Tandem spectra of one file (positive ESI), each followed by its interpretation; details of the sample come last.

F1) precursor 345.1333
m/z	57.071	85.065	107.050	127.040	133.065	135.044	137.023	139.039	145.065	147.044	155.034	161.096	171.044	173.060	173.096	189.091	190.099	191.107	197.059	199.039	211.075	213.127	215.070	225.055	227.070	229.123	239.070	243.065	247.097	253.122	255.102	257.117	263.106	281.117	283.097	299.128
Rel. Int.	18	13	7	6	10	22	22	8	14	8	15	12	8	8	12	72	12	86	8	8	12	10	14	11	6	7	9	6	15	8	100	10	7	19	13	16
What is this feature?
Low-mass fragments fit 145.065 C10H9O+, 139.039 C7H7O3+, 137.023 C7H5O3+, 127.040 C6H7O3+, 107.050 C7H7O+, 85.065 C5H9O+. Observed at 2.5 min.

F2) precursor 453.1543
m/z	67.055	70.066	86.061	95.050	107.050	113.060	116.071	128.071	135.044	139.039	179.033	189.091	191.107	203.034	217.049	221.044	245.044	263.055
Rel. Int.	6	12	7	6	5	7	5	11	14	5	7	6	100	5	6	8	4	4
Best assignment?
Low-mass fragments fit 128.071 C6H10NO2+, 116.071 C5H10NO2+, 113.060 C6H9O2+, 95.050 C6H7O+, 86.061 C4H8NO+, 67.055 C5H7+. Observed at 2.5 min.

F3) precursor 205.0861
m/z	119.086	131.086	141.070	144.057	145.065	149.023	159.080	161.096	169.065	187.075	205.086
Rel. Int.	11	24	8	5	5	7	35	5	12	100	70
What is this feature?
Low-mass fragments fit 141.070 C11H9+, 131.086 C10H11+, 119.086 C9H11+. Observed at 2.5 min.

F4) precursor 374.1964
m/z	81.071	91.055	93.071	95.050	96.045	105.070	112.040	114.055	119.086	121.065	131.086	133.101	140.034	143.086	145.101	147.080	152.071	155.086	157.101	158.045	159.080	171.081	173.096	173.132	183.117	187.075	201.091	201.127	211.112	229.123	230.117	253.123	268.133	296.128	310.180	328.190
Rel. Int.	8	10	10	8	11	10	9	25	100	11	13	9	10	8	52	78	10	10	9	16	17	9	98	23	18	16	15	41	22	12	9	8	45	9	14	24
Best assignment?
Low-mass fragments fit 171.081 C12H11O+, 152.071 C8H10NO2+, 145.101 C11H13+, 143.086 C11H11+, 131.086 C10H11+, 121.065 C8H9O+, 119.086 C9H11+, 114.055 C5H8NO2+, 112.040 C5H6NO2+, 105.070 C8H9+, 96.045 C5H6NO+, 95.050 C6H7O+, 93.071 C7H9+, 91.055 C7H7+, 81.071 C6H9+. Observed at 2.5 min.

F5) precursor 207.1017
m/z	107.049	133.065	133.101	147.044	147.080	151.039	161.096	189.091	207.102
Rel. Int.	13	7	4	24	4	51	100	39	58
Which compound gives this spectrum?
Low-mass fragments fit 133.065 C9H9O+, 107.049 C7H7O+. Observed at 2.5 min.

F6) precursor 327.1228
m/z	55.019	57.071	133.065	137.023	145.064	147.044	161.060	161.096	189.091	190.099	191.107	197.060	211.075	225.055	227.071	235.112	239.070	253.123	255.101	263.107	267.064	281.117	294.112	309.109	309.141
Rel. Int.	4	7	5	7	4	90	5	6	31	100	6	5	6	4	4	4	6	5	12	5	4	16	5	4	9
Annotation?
Low-mass fragments fit 161.096 C11H13O+, 137.023 C7H5O3+. Observed at 2.5 min.

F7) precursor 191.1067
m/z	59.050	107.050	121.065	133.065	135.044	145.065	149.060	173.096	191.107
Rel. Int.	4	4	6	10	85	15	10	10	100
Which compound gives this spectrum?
Low-mass fragments fit 133.065 C9H9O+, 121.065 C8H9O+. Observed at 2.6 min.

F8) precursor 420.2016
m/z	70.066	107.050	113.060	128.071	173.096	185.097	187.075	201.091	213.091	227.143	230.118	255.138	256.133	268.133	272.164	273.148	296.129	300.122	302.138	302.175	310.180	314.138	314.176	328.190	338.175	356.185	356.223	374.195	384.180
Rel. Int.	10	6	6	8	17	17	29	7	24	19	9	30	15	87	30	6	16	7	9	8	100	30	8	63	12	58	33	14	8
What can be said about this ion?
Low-mass fragments fit 128.071 C6H10NO2+, 107.050 C7H7O+, 70.066 C4H8N+. Observed at 2.6 min.

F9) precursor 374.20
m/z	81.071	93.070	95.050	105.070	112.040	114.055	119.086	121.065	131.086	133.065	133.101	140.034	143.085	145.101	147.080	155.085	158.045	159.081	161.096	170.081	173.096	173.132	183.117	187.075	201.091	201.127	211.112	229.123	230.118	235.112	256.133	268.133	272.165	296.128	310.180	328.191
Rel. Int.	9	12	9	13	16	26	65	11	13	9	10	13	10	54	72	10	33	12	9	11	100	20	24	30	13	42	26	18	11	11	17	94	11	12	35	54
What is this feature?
Low-mass fragments fit 170.081 C8H12NO3+, 159.081 C11H11O+, 145.101 C11H13+, 133.101 C10H13+, 131.086 C10H11+, 121.065 C8H9O+, 119.086 C9H11+, 114.055 C5H8NO2+, 112.040 C5H6NO2+, 105.070 C8H9+, 95.050 C6H7O+, 93.070 C7H9+, 81.071 C6H9+. Observed at 2.6 min.

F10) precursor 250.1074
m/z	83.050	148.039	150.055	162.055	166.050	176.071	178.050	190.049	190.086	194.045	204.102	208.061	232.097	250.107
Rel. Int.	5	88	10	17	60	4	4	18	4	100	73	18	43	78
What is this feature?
Low-mass fragments fit 150.055 C8H8NO2+. Observed at 2.6 min.

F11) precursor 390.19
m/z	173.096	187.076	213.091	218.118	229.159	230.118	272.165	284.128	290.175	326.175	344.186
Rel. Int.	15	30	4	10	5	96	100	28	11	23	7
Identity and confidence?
Low-mass fragments fit 173.096 C12H13O+. Observed at 2.6 min.

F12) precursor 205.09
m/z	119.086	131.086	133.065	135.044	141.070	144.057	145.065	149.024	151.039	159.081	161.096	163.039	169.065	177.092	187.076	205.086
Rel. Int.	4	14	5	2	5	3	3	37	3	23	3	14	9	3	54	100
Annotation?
Probably not a sample metabolite as such: calcium adduct ion, CaC11H17O+. Confidence 0.62. Observed at 2.6 min.

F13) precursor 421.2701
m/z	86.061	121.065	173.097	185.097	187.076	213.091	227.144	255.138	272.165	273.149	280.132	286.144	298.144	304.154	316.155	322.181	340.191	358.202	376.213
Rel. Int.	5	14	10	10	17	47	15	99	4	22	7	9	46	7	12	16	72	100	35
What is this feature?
Low-mass fragments fit 121.065 C8H9O+. Observed at 2.6 min.

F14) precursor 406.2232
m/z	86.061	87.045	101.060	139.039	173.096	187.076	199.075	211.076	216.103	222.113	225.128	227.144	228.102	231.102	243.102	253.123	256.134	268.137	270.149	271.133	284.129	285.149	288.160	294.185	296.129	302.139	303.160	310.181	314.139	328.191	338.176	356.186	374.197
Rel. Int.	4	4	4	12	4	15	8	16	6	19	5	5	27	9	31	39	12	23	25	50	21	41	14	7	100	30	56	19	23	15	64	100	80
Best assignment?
Low-mass fragments fit 139.039 C7H7O3+. Observed at 2.6 min.

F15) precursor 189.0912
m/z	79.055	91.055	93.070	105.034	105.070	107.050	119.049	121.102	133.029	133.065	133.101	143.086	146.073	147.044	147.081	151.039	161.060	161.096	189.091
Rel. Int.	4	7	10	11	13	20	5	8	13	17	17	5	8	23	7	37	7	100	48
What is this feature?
Low-mass fragments fit 161.096 C11H13O+, 147.081 C10H11O+, 133.101 C10H13+, 107.050 C7H7O+, 105.070 C8H9+, 93.070 C7H9+, 91.055 C7H7+. Observed at 2.6 min.

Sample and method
Organism or sample type: Penicillium sp.
Mass spectrometer: Q-Exactive Plus
Preparation in this study: Q-Exactive Plus, data-dependent MS2, positive mode.
Medium: potato dextrose broth, SPE-depleted
Method: Q-Exactive Plus, ddMS2, positive mode
Project: Penicillium sp SPE DepletedMedia
Keywords: Penicillium
